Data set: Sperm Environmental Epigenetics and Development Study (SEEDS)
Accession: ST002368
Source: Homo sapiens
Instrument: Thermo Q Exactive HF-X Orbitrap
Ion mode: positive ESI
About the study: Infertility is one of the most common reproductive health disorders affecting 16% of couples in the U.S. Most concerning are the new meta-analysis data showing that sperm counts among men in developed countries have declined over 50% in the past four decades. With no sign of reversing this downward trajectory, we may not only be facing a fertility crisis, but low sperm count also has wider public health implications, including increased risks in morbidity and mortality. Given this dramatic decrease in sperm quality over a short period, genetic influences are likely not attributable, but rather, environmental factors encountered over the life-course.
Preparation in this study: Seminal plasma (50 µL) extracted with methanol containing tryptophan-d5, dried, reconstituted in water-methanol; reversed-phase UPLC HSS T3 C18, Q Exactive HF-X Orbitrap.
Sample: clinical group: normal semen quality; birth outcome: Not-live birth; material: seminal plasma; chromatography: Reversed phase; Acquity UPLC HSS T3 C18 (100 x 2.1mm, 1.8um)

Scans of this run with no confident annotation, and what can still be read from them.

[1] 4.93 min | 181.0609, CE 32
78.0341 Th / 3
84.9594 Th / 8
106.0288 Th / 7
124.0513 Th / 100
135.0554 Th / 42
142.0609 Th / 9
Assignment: Neutral losses: CH2O2 to 135.0554. No formula scored well. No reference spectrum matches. The spectrum may be mixed.

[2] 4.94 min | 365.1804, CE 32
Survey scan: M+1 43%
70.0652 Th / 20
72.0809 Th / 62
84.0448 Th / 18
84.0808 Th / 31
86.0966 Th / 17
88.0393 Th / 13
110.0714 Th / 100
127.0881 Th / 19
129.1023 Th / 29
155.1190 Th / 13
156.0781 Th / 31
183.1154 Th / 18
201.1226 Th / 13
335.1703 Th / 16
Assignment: Neutral losses: CH2O to 335.1703. Low-mass fragments fit 129.1023 C6H13N2O+, 110.0714 C5H8N3+, 88.0393 C3H6NO2+, 86.0966 C5H12N+, 84.0808 C5H10N+, 84.0448 C4H6NO+, 72.0809 C4H10N+, 70.0652 C4H8N+. Possible markers: 110.0714 (histidine immonium), 86.0966 (leucine or isoleucine immonium), 84.0808 (lysine or pipecolate immonium). No formula scored well. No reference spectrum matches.

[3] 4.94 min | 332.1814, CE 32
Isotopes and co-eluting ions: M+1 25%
72.0810 Th / 20 "C4H10N+"
84.0812 Th / 4 "C5H10N+"
86.0969 Th / 4
118.0863 Th / 5 "C5H12NO2+"
127.0868 Th / 8 "C6H11N2O+"
142.0869 Th / 11 "C7H12NO2+"
186.0250 Th / 5
187.1078 Th / 100 "C8H15N2O3+"
187.1447 Th / 5 "C9H19N2O2+"
215.1033 Th / 28 "C9H15N2O4+"
Assignment: [M+H]+ of C14H25N3O6; a weak lead is Asp-Val-Val, CC(C)C(NC(=O)C(NC(=O)C(N)CC(=O)O)C(C)C)C(=O)O or something close to it. Class: Polypeptides.
Ranked candidates for C14H25N3O6 [M+H]+: Asp-Val-Val, CC(C)C(NC(=O)C(NC(=O)C(N)CC(=O)O)C(C)C)C(=O)O 0.63; other 0.37
